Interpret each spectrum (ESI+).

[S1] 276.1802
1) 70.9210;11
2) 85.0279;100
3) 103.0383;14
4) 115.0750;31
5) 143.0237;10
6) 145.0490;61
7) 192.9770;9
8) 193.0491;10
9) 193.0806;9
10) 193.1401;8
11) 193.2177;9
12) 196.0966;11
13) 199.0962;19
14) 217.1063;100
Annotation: Probably CAR 6:0;O, C13H25NO5, as [M+H]+. Eluted at 4.0 min.
Peak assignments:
  m/z 85.0279 C4H5O2+ (loss of C9H21NO3)
  m/z 103.0383 C4H7O3+ (loss of C9H19NO2)
  m/z 115.0750 C6H11O2+ (loss of C7H15NO3)
  m/z 145.0490 C6H9O4+ (loss of C7H17NO)
  m/z 196.0966 C10H14NO3+ (loss of C3H12O2)
  m/z 199.0962 C10H15O4+ (loss of C3H11NO)
  m/z 217.1063 C10H17O5+ (loss of C3H9N)

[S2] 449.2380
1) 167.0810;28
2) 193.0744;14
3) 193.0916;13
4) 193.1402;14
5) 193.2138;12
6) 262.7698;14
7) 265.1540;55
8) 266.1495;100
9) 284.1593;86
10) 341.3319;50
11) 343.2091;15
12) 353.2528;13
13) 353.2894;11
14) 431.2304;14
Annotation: The ion is C22H33N4O6+. This scan alone may not settle the call. Eluted at 5.4 min.
Peak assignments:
  m/z 167.0810 C8H11N2O2+
  m/z 265.1540 C14H21N2O3+ (loss of C8H12N2O3)
  m/z 266.1495 C13H20N3O3+ (loss of C9H13NO3)
  m/z 284.1593 C13H22N3O4+ (loss of C9H11NO2)
  m/z 343.2091 C16H29N3O5+•

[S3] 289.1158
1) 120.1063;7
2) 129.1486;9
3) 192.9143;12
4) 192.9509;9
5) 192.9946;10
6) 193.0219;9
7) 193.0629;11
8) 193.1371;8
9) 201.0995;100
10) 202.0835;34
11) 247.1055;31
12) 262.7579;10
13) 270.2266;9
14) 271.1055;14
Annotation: Best ion formula, uncertain: C13H18N2NaO4+. Eluted at 6.2 min.
Peak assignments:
  m/z 193.0219 C6H6N2NaO4+ (loss of C7H12)
  m/z 201.0995 C10H14N2NaO+ (loss of C3H4O3)
  m/z 202.0835 C10H13NNaO2+ (loss of C3H5NO2)
  m/z 247.1055 C11H16N2NaO3+ (loss of C2H2O)
  m/z 271.1055 C13H16N2NaO3+ (loss of H2O)

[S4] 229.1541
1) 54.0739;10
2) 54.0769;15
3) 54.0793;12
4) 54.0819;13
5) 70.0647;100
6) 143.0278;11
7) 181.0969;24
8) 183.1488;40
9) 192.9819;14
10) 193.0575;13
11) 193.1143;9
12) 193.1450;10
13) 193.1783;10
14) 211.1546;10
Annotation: Ion C11H21N2O3+, likely [M+H]+ of C11H20N2O3; structure open. Class: Carboxylic acids and derivatives. Eluted at 4.7 min.
Peak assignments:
  m/z 70.0647 C4H8N+ (loss of C7H13NO3)
  m/z 181.0969 C9H13N2O2+ (loss of C2H8O)
  m/z 183.1488 C10H19N2O+ (loss of CH2O2)

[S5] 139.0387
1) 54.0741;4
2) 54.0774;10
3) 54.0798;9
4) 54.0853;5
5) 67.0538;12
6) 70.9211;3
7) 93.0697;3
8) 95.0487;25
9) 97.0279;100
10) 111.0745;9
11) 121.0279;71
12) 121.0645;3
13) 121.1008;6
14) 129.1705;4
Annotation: The ion is C7H7O3+. This scan alone may not settle the call. Eluted at 4.6 min.
Peak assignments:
  m/z 67.0538 C5H7+ (loss of C2O3)
  m/z 95.0487 C6H7O+ (loss of CO2)
  m/z 97.0279 C5H5O2+ (loss of C2H2O)
  m/z 121.0279 C7H5O2+ (loss of H2O)

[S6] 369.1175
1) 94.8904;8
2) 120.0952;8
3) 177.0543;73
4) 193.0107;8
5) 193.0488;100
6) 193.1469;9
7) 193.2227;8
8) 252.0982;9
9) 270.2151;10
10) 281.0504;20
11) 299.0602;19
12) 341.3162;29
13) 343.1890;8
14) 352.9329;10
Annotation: Tentative formulas, best first: C17H21O9+ 0.44. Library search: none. Eluted at 4.7 min.

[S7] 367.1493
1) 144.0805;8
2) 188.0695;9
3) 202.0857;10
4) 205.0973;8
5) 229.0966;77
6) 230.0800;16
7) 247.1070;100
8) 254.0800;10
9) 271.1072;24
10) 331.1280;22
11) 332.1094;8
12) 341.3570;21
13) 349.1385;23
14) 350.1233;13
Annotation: [M+H]+ of C17H22N2O7; best candidate, uncertain: Tryptophan 2-C-mannoside, NC(Cc1c(C2OC(CO)C(O)C(O)C2O)[nH]c2ccccc12)C(=O)O. Class: Indoles and derivatives. Eluted at 2.0 min.
Chance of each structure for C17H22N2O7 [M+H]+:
  Tryptophan 2-C-mannoside, NC(Cc1c(C2OC(CO)C(O)C(O)C2O)[nH]c2ccccc12)C(=O)O 0.55
  1-beta-D-Glucopyranosyl-L-tryptophan, NC(Cc1cn(C2OC(CO)C(O)C(O)C2O)c2ccccc12)C(=O)O 0.05
  O=C(O)C1Cc2c([nH]c3ccccc23)C(C(O)C(O)C(O)C(O)CO)N1 0.05
  not listed 0.35
Peak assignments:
  m/z 144.0805 C10H10N+
  m/z 188.0695 C11H10NO2+ (loss of C6H13NO5)
  m/z 202.0857 C12H12NO2+ (loss of C5H11NO5)
  m/z 205.0973 C11H13N2O2+ (loss of C6H10O5)
  m/z 229.0966 C13H13N2O2+ (loss of C4H10O5)
  m/z 230.0800 C13H12NO3+ (loss of C4H11NO4)
  m/z 247.1070 C13H15N2O3+ (loss of C4H8O4)
  m/z 254.0800 C15H12NO3+ (loss of C2H11NO4)
  m/z 271.1072 C15H15N2O3+ (loss of C2H8O4)
  m/z 331.1280 C17H19N2O5+ (loss of 2 H2O)
  m/z 349.1385 C17H21N2O6+ (loss of H2O)
  m/z 350.1233 C17H20NO7+ (loss of NH3)

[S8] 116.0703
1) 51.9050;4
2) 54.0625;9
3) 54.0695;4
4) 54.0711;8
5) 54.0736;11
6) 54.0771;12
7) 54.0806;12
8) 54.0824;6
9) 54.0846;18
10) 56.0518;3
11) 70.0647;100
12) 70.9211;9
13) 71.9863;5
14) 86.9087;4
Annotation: [M+H]+ of C5H9NO2; a weak lead is Proline, O=C(O)C1CCCN1 or something close to it. Class: Carboxylic acids and derivatives. Eluted at 6.0 min.
Chance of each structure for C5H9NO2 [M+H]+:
  Proline, O=C(O)C1CCCN1 0.37
  not listed 0.63
Peak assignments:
  m/z 70.0647 C4H8N+ (loss of CH2O2)

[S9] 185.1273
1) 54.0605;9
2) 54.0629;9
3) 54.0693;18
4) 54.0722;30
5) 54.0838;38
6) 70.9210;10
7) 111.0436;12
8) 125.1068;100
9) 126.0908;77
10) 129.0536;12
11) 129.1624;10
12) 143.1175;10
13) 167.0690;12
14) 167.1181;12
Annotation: Losses from the precursor: C2H2O to 143.1175, C2H4O2 to 125.1068. No confident formula. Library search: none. Eluted at 3.4 min.

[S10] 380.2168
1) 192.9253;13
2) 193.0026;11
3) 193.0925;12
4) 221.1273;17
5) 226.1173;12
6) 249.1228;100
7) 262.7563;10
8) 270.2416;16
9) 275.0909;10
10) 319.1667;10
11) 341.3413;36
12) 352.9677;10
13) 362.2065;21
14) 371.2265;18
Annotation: Losses from the precursor: H2O to 362.2065. No confident formula. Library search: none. Eluted at 5.9 min.

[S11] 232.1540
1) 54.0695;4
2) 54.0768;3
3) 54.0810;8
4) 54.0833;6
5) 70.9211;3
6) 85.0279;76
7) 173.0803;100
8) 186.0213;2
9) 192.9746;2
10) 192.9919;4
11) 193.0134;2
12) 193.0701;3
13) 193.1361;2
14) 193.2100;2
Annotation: The ion is C11H22NO4+. This scan alone may not settle the call. Eluted at 2.9 min.
Peak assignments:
  m/z 85.0279 C4H5O2+ (loss of C7H17NO2)
  m/z 173.0803 C8H13O4+ (loss of C3H9N)

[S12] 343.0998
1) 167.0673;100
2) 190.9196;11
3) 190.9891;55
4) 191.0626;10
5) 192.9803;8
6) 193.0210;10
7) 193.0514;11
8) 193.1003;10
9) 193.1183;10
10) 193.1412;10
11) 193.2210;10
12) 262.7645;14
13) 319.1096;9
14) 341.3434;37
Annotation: Best ion formula, uncertain: C13H20NaO9+. Another ion of the same compound would help confirm this. Some main peaks are unassigned, so the spectrum may be mixed. Eluted at 4.2 min.

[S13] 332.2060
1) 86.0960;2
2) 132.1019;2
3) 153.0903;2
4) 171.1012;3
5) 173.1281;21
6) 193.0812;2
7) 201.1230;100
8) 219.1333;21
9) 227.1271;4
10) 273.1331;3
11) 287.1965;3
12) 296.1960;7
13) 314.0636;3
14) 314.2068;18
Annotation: Best ion formula, uncertain: C16H30NO6+. This scan alone may not settle the call. Some main peaks are unassigned, so the spectrum may be mixed. Eluted at 5.3 min.

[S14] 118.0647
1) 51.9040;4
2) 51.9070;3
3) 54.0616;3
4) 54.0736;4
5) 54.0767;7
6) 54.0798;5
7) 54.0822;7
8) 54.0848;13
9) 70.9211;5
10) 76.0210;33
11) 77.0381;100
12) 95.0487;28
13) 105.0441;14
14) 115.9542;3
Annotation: Best ion formula, uncertain: C8H8N+. Eluted at 4.8 min.
Peak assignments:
  m/z 77.0381 C6H5+ (loss of C2H3N)

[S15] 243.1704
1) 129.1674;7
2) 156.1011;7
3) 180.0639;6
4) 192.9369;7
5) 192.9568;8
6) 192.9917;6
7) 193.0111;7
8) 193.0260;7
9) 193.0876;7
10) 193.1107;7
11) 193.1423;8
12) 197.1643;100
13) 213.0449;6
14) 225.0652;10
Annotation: Best ion formula, uncertain: C12H23N2O3+. Class: Carboxylic acids and derivatives. Eluted at 2.2 min.
Peak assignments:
  m/z 156.1011 C8H14NO2+ (loss of C4H9NO)
  m/z 197.1643 C11H21N2O+ (loss of CH2O2)

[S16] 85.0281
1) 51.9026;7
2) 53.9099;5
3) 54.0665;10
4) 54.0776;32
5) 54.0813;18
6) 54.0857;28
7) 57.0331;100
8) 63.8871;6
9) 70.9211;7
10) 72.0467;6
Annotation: The ion is C4H5O2+. Possibly formed in the source. Eluted at 3.9 min.

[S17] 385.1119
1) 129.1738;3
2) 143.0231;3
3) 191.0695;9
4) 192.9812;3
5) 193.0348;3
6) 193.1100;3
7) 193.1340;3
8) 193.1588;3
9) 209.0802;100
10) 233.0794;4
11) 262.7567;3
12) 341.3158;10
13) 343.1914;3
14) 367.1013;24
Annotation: Ion C17H21O10+, likely [M+H]+ of C17H20O10; structure open. Eluted at 4.0 min.
Peak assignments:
  m/z 191.0695 C11H11O3+ (loss of C6H10O7)
  m/z 209.0802 C11H13O4+ (loss of C6H8O6)
  m/z 367.1013 C17H19O9+ (loss of H2O)

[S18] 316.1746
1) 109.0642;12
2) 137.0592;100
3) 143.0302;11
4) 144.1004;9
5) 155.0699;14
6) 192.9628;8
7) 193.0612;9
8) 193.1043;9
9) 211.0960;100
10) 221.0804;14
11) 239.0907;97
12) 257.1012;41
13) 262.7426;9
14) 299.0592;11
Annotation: Best ion formula, uncertain: C15H26NO6+. Eluted at 4.5 min.
Peak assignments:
  m/z 109.0642 C7H9O+
  m/z 137.0592 C8H9O2+ (loss of C7H17NO4)
  m/z 155.0699 C8H11O3+ (loss of C7H15NO3)
  m/z 211.0960 C11H15O4+ (loss of C4H11NO2)
  m/z 221.0804 C12H13O4+ (loss of C3H13NO2)
  m/z 239.0907 C12H15O5+ (loss of C3H11NO)
  m/z 257.1012 C12H17O6+ (loss of C3H9N)

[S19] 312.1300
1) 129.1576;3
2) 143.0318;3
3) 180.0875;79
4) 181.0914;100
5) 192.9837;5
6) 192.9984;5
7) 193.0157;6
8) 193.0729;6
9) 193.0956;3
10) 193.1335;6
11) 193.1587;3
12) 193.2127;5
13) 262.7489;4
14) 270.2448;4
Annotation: The ion is C12H18N5O5+. Eluted at 2.8 min.

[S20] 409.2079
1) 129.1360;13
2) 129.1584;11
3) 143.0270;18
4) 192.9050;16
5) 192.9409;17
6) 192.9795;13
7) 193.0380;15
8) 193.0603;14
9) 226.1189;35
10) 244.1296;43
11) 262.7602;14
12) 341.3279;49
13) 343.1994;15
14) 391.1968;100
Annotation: Ion C19H29N4O6+, likely [M+H]+ of C19H28N4O6; structure open. Eluted at 3.1 min.

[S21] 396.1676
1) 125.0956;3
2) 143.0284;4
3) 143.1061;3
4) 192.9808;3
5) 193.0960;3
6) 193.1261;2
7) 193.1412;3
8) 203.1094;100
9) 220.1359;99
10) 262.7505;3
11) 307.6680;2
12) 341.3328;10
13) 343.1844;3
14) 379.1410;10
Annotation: Best ion formula, uncertain: C16H30NO8S+. Eluted at 5.9 min.
Peak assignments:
  m/z 203.1094 C10H19O2S+ (loss of C6H11NO6)
  m/z 220.1359 C10H22NO2S+ (loss of C6H8O6)
  m/z 379.1410 C16H27O8S+ (loss of NH3)

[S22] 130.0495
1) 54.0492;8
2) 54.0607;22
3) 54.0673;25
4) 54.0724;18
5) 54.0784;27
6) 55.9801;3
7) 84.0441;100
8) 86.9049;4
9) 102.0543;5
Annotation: Ion C5H8NO3+, likely [M+H]+ of C5H7NO3; structure open. Eluted at 6.3 min.

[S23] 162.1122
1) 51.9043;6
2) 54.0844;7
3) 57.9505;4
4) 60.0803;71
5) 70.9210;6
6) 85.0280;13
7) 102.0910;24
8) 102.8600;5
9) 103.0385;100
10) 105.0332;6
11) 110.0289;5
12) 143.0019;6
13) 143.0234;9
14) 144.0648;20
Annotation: The ion is C7H16NO3+. This scan alone may not settle the call. Eluted at 1.1 min.
Peak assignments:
  m/z 60.0803 C3H10N+ (loss of C4H6O3)
  m/z 85.0280 C4H5O2+ (loss of C3H11NO)
  m/z 102.0910 C5H12NO+ (loss of C2H4O2)
  m/z 103.0385 C4H7O3+ (loss of C3H9N)

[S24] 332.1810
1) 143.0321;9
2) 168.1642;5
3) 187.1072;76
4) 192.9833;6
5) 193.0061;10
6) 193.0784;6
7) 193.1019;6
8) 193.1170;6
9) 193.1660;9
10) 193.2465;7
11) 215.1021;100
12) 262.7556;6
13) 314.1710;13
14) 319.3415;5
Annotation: The ion is C14H26N3O6+. This scan alone may not settle the call. Eluted at 4.1 min.
Peak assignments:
  m/z 187.1072 C8H15N2O3+ (loss of C6H11NO3)
  m/z 193.1170 C7H17N2O4+ (loss of C7H9NO2)
  m/z 215.1021 C9H15N2O4+ (loss of C5H11NO2)
  m/z 314.1710 C14H24N3O5+ (loss of H2O)

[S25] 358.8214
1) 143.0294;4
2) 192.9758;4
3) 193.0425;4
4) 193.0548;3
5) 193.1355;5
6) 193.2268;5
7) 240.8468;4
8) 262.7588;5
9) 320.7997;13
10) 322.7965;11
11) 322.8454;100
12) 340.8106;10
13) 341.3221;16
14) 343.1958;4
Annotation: Losses from the precursor: H2O to 340.8106, HCl to 322.8454. No confident formula. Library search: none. Eluted at 1.0 min.

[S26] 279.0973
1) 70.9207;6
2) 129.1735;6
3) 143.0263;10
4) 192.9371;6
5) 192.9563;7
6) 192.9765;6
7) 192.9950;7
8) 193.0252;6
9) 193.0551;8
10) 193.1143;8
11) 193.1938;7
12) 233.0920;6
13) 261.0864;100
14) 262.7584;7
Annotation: Best ion formula, uncertain: C13H15N2O5+. Eluted at 2.3 min.
Chance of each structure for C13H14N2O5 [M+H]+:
  3-(6,7-dimethoxy-3-oxo-4H-quinoxalin-2-yl)propanoic acid, COc1cc2nc(CCC(=O)O)c(=O)[nH]c2cc1OC 0.17
  not listed 0.83
Peak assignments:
  m/z 233.0920 C12H13N2O3+ (loss of CH2O2)
  m/z 261.0864 C13H13N2O4+ (loss of H2O)

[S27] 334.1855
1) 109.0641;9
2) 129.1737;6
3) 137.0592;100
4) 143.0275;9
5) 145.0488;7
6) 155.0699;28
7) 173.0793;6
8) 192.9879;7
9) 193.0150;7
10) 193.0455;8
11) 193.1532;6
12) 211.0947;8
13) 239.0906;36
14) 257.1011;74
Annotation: Best ion formula, uncertain: C15H28NO7+. Eluted at 3.0 min.
Peak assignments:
  m/z 109.0641 C7H9O+
  m/z 137.0592 C8H9O2+ (loss of C7H19NO5)
  m/z 145.0488 C6H9O4+ (loss of C9H19NO3)
  m/z 155.0699 C8H11O3+ (loss of C7H17NO4)
  m/z 239.0906 C12H15O5+ (loss of C3H13NO2)
  m/z 257.1011 C12H17O6+ (loss of C3H11NO)

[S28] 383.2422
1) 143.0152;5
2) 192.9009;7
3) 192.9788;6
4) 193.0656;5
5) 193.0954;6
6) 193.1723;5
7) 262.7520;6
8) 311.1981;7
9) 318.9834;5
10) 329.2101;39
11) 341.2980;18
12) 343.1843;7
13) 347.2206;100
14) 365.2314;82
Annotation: Losses from the precursor: H2O to 365.2314, 2 H2O to 347.2206, 3 H2O to 329.2101. Tentative formulas, best first: C21H35O6+ 0.90. Assuming C21H35O6+: main product ions: 365.2314 C21H33O5+, 347.2206 C21H31O4+, 329.2101 C21H29O3+. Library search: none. Eluted at 6.1 min.

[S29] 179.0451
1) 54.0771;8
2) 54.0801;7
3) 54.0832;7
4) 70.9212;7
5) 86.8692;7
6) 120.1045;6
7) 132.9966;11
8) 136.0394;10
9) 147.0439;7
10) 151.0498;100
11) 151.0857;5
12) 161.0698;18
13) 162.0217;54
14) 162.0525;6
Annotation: Ion C8H7N2O3+, likely [M+H]+ of C8H6N2O3; structure open. Eluted at 1.3 min.
Peak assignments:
  m/z 136.0394 C7H6NO2+ (loss of HNCO)
  m/z 151.0498 C7H7N2O2+ (loss of CO)

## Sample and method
Organism or sample type: Homo sapiens
Instrument: LTQ Orbitrap
Sample metadata: method: positive ionization, DDA, LTQ Orbitrap; time: 24 h; material: urine; treatment: bilberry (Vaccinium myrtillus) supplement
Study: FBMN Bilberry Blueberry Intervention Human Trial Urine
